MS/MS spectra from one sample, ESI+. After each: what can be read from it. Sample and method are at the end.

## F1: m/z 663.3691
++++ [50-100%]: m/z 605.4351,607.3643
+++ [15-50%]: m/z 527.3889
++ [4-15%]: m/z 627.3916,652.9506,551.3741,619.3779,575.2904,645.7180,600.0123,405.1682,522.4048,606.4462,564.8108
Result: Neutral losses: HCl to 627.3916, CO2 to 619.3779. Formula: undetermined. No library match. Elutes at 1975 s.

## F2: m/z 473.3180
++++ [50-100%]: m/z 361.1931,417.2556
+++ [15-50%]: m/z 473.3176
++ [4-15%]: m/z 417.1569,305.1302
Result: Neutral losses: C4H8 to 417.2556. Fragment formulas: 417.2556 C25H38O3P+, 361.1931 C21H30O3P+, 305.1302 C17H22O3P+. C29H46O3P+; most likely C29H45O3P as [M+H]+. No structure assigned. Class: Benzene and substituted derivatives. Confidence 0.70. Elutes at 2033 s.
Candidates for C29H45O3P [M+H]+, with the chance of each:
- CC(C)(C)c1ccc(OP(C)(=O)Oc2ccc(C(C)(C)C)cc2C(C)(C)C)c(C(C)(C)C)c1 (30%)
- bis(2,4-ditert-butylphenyl) methyl phosphite, COP(Oc1ccc(C(C)(C)C)cc1C(C)(C)C)Oc1ccc(C(C)(C)C)cc1C(C)(C)C (11%)
- Cc1cc(C(C)(C)C)c(OP(O)Oc2ccc(C(C)(C)C)cc2C(C)(C)C)c(C(C)(C)C)c1 (4%)
- Cc1cc(C(C)(C)C)cc(C(C)(C)C)c1OP(O)Oc1ccc(C(C)(C)C)cc1C(C)(C)C (3%)
- none of these (52%)

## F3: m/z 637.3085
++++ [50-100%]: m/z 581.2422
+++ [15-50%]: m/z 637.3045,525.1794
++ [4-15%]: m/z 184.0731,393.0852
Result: Tentative formulas, best first: C29H49O15+ (95% of fragment height). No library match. Elutes at 2043 s.

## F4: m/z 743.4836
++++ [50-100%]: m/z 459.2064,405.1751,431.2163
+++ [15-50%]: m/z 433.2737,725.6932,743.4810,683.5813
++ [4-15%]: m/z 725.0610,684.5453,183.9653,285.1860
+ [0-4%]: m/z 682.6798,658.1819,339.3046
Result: Tentative composition C38H73NaO10P+. Elutes at 2159 s.

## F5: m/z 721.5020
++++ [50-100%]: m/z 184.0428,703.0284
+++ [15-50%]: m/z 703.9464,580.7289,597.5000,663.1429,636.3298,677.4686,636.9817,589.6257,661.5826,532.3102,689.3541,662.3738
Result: Composition C38H74O10P+; not identified further. This ion alone may not settle the call. Elutes at 2160 s.

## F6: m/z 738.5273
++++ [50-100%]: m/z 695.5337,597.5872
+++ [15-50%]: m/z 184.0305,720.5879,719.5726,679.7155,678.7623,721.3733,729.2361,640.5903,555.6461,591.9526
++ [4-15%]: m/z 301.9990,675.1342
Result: Composition C38H77NO10P+; not identified further. A better scan would help confirm this. Elutes at 2161 s.

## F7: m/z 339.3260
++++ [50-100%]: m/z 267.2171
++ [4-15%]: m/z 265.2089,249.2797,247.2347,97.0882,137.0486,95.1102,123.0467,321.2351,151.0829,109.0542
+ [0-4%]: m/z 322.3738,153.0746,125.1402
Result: Tentative composition C22H43O2+. Much of the strong signal is not assigned to this ion. Elutes at 2251 s.

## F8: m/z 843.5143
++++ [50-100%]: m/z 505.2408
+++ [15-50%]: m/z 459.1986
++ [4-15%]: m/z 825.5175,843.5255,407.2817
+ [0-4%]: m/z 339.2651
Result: Tentative composition C46H77NaO10P+. A better scan would help confirm this. Elutes at 2252 s.

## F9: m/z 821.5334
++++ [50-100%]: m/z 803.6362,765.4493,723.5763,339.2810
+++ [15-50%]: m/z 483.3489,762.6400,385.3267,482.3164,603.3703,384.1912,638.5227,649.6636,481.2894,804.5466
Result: Tentative composition C46H78O10P+. This ion alone may not settle the call. Elutes at 2254 s.

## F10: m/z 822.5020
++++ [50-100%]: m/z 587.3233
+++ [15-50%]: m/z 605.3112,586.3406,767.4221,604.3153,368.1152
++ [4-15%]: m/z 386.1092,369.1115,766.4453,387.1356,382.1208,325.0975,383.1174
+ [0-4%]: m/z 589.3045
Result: C48H69N3NaO7+; most likely C48H69N3O7 as [M+Na]+. No structure assigned. A better scan would help confirm this. Confidence 0.79. Elutes at 2302 s.
Candidates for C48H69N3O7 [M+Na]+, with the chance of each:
- CC(C)(C)c1cc(Cn2c(=O)n(Cc3cc(C(C)(C)C)c(O)c(C(C)(C)C)c3)c(=O)n(Cc3cc(C(C)(C)C)c(O)c(C(C)(C)CO)c3)c2=O)cc(C(C)(C)C)c1O (in silico) (5%)
- CC(C)(C)c1cc(Cn2c(=O)n(Cc3cc(C(C)(C)C)c(O)c(C(C)(C)C)c3)c(=O)n(C(O)c3cc(C(C)(C)C)c(O)c(C(C)(C)C)c3)c2=O)cc(C(C)(C)C)c1O (in silico) (3%)
- CC(C)(C)c1cc(Cn2c(=O)n(Cc3cc(C(C)(C)C)c(O)c(C(C)(C)C)c3)c(=O)n(Cc3cc(C(C)(C)C)c(O)c(C(C)(C)C)c3O)c2=O)cc(C(C)(C)C)c1O (in silico) (3%)
- none of these (89%)

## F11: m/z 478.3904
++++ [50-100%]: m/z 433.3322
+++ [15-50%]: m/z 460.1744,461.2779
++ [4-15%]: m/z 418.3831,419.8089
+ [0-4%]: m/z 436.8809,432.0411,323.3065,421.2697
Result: Neutral losses: C2H7N to 433.3322. Tentative formulas, best first: C29H52NO4+ (35% of fragment height). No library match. Elutes at 2342 s.

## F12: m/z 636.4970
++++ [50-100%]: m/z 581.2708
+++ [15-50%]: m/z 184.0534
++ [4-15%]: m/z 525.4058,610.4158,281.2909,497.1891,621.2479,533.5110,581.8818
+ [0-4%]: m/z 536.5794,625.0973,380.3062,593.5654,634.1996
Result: Tentative composition C34H71NO7P+. Elutes at 2418 s.

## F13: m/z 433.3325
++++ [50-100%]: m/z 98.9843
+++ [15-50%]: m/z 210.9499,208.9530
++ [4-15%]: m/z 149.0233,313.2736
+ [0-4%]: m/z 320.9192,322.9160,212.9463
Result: Peaks explained: 313.2736 C19H37O3+, 149.0233 C8H5O3+. Tentative composition C27H45O4+. Much of the strong signal is not assigned to this ion. Elutes at 2572 s.

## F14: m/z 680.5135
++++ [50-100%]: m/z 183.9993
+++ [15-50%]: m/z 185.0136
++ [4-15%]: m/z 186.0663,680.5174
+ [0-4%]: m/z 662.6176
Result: Tentative formulas, best first: C36H76NO6P2+ (75% of fragment height). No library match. Elutes at 2612 s.

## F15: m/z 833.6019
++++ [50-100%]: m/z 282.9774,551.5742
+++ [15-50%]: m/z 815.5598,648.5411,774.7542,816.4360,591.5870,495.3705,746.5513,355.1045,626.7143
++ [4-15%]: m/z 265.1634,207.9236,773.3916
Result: Tentative composition C44H86N2O10P+. This ion alone may not settle the call. Elutes at 2626 s.

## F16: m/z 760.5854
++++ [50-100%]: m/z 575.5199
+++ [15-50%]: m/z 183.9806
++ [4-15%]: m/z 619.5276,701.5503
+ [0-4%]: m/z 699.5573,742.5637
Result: Tentative composition C42H83NO8P+. A better scan would help confirm this. Confidence 0.72. Elutes at 2649 s.

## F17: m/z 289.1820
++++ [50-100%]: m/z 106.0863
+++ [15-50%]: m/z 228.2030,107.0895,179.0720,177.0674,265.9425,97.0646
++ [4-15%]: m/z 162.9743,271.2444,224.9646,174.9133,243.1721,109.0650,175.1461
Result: Fragments with one fitting formula: 109.0650 C7H9O+. Formula: undetermined. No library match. Elutes at 2803 s.

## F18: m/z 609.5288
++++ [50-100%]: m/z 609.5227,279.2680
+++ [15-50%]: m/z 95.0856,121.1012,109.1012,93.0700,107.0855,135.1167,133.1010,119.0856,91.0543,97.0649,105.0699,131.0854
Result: Fragments with one fitting formula: 121.1012 C9H13+, 109.1012 C8H13+, 95.0856 C7H11+. Formula: undetermined. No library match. Elutes at 2808 s.

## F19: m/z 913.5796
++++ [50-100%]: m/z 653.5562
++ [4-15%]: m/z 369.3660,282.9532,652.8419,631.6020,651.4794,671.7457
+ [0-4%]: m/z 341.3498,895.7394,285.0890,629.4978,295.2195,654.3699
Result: Tentative composition C49H86O13P+. Elutes at 2837 s.

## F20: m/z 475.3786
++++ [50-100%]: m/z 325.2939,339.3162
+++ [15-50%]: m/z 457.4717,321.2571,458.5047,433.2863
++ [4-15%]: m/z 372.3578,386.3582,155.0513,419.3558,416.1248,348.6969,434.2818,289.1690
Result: Tentative composition C30H51O4+. A better scan would help confirm this. Much of the strong signal is not assigned to this ion. Elutes at 2838 s.

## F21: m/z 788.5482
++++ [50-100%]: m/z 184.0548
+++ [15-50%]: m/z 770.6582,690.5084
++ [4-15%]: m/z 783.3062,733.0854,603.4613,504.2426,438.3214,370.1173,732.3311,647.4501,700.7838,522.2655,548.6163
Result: Tentative composition C42H79NO10P+. A better scan would help confirm this. Elutes at 2858 s.

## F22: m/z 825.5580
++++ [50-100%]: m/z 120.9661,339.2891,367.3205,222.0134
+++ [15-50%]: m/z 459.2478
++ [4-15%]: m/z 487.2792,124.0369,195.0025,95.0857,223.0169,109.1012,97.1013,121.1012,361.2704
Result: Tentative composition C44H83NaO10P+. Class: Glycerophospholipids. Confidence 0.61. Elutes at 2952 s.

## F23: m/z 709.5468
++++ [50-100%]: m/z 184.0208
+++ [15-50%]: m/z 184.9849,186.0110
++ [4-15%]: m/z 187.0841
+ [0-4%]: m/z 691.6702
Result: Tentative formulas, best first: C37H78N2O8P+ (83% of fragment height). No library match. Elutes at 2959 s.

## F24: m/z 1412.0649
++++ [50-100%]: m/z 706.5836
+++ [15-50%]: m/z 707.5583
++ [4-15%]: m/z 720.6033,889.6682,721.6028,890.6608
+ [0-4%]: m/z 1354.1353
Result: Tentative composition C76H153N2O16P2+. This ion alone may not settle the call. Much of the strong signal is not assigned to this ion. Elutes at 2963 s.

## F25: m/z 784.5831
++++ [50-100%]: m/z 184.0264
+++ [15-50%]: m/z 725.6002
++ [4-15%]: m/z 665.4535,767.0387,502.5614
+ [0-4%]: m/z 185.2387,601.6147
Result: Tentatively the lipid PC 34:0 (C42H84NO8P, [M+Na]+). Confidence 0.55. Elutes at 3094 s.

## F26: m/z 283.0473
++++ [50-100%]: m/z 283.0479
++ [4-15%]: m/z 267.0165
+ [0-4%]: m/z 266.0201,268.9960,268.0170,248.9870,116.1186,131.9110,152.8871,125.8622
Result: Neutral losses: NH3 to 266.0201. Tentative formulas, best first: C12H12ClN2O4+ (45% of fragment height). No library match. Elutes at 3235 s.

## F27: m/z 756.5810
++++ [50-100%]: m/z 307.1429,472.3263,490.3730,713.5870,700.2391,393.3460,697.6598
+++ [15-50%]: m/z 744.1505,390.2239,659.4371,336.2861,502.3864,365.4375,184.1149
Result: Composition C43H81NO7P+; not identified further. The selected precursor is its M+2 isotope peak. Elutes at 3483 s.

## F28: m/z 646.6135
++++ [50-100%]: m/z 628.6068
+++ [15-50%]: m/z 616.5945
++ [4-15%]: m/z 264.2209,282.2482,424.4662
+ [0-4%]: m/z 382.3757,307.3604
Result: Composition C42H80NO3+; not identified further. A better scan would help confirm this. Elutes at 3535 s.

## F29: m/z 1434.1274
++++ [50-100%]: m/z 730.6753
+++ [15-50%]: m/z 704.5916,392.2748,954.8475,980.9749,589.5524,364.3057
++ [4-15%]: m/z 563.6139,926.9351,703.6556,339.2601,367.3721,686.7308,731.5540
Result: Tentative composition C78H160N2NaO14P2+. This ion alone may not settle the call. Much of the strong signal is not assigned to this ion. Elutes at 3554 s.

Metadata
Organism: Homo sapiens
Mass spectrometer: LTQ Orbitrap Velos
Time: 12 h
Treatment: pandemic H1N1 influenza virus (Cal04)
Extract: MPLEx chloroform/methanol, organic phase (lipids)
Strain: Calu-3
Material: cultured lung cells, lipid extract
Method: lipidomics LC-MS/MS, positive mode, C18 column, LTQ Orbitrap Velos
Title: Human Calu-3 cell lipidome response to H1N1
